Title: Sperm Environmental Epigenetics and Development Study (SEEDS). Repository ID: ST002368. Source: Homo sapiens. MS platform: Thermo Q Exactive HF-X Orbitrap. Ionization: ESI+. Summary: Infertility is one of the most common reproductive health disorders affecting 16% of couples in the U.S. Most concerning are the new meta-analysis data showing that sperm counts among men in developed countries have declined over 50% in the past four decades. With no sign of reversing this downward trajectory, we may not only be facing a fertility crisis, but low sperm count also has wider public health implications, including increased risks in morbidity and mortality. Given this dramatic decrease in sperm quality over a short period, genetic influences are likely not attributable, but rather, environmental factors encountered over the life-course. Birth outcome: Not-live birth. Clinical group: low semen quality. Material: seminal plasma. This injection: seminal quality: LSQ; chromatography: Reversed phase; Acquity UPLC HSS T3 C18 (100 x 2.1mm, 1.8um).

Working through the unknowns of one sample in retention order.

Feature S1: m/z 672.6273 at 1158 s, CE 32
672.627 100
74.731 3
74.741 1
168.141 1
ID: Composition C42H83NNaO3+; not identified further. Another ion of the same compound would help confirm this.

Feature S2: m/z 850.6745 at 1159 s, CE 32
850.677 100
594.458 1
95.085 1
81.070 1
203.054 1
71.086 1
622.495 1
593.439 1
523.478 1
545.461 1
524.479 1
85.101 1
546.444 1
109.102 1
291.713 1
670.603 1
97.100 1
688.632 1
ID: Tentative composition C48H93NNaO9+. Estimated probability 0.51.
Peak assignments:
850.677 = C48H93NNaO9+ (precursor)
594.458 = C31H64NO9+
593.439 = C33H62NaO7+
524.479 = C34H63NNaO+
109.102 = C8H13+
95.085 = C7H11+
85.101 = C6H13+
81.070 = C6H9+
71.086 = C5H11+

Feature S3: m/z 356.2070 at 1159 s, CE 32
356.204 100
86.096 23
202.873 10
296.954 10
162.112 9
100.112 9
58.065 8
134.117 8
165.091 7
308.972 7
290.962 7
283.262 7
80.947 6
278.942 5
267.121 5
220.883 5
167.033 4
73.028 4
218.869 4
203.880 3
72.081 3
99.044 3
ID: Fragments with one fitting formula: 165.091 C10H13O2+, 134.117 C6H16NO2+, 100.112 C6H14N+, 99.044 C5H7O2+, 86.096 C5H12N+, 73.028 C3H5O2+, 72.081 C4H10N+, 58.065 C3H8N+.

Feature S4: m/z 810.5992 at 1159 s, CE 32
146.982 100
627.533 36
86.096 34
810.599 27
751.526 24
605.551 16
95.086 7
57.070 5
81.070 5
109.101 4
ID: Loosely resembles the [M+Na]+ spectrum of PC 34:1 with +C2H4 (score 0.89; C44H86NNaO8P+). Losses from the precursor: C3H9N to 751.526. Fragments with one fitting formula: 95.086 C7H11+, 86.096 C5H12N+.

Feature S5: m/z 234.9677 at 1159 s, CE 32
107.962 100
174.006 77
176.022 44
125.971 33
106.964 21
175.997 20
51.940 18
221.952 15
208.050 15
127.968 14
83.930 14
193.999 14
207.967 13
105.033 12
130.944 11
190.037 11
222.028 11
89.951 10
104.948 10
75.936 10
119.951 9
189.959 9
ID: Reads as inorganic or metal-containing ion. Estimated probability 0.80.

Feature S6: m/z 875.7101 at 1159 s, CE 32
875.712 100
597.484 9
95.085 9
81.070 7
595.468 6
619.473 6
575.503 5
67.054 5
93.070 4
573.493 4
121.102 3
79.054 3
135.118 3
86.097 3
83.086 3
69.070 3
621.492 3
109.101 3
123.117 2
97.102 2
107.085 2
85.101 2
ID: Fragments with one fitting formula: 123.117 C9H15+, 121.102 C9H13+, 109.101 C8H13+, 107.085 C8H11+, 97.102 C7H13+, 95.085 C7H11+, 93.070 C7H9+, 86.097 C5H12N+, 85.101 C6H13+, 83.086 C6H11+, 81.070 C6H9+, 79.054 C6H7+, 69.070 C5H9+, 67.054 C5H7+.

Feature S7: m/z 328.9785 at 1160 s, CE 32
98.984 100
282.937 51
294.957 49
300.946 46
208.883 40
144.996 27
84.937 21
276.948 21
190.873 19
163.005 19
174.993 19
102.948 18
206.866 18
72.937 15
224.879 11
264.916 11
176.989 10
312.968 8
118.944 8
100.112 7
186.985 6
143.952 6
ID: Reads as inorganic or metal-containing ion. Estimated probability 0.80.

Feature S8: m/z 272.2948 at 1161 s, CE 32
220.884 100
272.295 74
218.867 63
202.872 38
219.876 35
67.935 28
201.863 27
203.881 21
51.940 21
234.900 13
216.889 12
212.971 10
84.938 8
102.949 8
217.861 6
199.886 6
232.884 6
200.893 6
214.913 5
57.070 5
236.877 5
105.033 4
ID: Reads as inorganic or metal-containing ion. Estimated probability 0.80. The spectrum may be mixed.

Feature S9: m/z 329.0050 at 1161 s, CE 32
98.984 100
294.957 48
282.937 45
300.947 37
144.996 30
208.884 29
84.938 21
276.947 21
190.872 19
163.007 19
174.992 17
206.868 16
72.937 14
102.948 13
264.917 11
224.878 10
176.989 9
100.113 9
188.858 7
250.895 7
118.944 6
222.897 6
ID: Reads as inorganic or metal-containing ion. Estimated probability 0.80. The spectrum may be mixed.

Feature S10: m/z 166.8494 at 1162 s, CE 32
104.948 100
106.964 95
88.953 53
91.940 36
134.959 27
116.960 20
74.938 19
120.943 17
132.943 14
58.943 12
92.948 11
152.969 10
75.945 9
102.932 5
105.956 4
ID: Reads as inorganic or metal-containing ion. Estimated probability 0.80. The spectrum may be mixed.

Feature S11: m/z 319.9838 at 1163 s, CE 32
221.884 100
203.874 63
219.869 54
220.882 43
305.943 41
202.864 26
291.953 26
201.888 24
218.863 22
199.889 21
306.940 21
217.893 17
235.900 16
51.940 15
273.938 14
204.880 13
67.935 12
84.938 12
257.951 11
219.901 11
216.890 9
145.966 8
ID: Reads as inorganic or metal-containing ion. Estimated probability 0.80.

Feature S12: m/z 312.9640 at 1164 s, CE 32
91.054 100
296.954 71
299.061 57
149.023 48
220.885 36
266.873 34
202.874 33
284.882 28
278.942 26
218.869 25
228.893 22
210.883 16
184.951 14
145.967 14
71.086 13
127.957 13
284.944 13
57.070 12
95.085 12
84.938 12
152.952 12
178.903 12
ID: Reads as inorganic or metal-containing ion. Estimated probability 0.80. The spectrum may be mixed.

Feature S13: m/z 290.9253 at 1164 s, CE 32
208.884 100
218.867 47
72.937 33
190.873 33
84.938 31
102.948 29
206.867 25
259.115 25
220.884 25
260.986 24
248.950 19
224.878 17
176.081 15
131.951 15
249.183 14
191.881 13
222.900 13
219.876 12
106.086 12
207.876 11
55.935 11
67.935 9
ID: Reads as inorganic or metal-containing ion. Estimated probability 0.80. The spectrum may be mixed.

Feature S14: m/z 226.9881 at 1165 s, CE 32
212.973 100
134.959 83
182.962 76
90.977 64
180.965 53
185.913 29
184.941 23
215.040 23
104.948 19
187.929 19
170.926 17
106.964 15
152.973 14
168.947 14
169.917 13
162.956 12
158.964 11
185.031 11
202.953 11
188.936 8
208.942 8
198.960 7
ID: Reads as inorganic or metal-containing ion. Estimated probability 0.80. The spectrum may be mixed.

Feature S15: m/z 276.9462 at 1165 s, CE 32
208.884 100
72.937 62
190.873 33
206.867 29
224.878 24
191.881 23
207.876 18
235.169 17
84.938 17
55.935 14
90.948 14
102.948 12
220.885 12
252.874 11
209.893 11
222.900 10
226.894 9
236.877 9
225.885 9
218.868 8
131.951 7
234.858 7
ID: Reads as inorganic or metal-containing ion. Estimated probability 0.80.
